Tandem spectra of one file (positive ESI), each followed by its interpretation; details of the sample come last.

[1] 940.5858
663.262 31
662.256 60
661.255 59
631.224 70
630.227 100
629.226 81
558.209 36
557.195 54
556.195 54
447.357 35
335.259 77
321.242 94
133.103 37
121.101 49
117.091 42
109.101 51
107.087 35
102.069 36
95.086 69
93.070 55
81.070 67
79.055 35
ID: Fragments with one fitting formula: 117.091 C6H13O2+, 109.101 C8H13+, 95.086 C7H11+, 93.070 C7H9+, 81.070 C6H9+, 79.055 C6H7+. It comes off at 5.9 min.

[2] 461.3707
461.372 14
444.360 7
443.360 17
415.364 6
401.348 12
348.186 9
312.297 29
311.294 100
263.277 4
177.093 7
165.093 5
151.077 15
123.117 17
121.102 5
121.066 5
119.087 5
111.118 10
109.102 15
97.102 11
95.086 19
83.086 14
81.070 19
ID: Precursor loses H2O to 443.360, C2H4O2 to 401.348. Fragments with one fitting formula: 123.117 C9H15+, 97.102 C7H13+, 95.086 C7H11+, 81.070 C6H9+. It comes off at 6.0 min.

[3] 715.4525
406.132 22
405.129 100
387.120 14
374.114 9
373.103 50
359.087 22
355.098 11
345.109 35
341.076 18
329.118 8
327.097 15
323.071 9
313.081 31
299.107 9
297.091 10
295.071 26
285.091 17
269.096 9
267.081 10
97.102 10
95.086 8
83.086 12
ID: Fragments with one fitting formula: 97.102 C7H13+, 95.086 C7H11+, 83.086 C6H11+. Candidate ion formulas, none certain: C36H69NaO10P+ (score 0.17, explains 95%). It comes off at 6.0 min.

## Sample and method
Organism: Zea mays
Acquired on: Q-Exactive
Study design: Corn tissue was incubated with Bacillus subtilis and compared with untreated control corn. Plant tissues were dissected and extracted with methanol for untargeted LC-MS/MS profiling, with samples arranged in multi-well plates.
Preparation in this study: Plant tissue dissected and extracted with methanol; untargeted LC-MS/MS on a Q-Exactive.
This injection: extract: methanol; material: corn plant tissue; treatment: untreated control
Dataset: Corn-Bacillus Interaction V
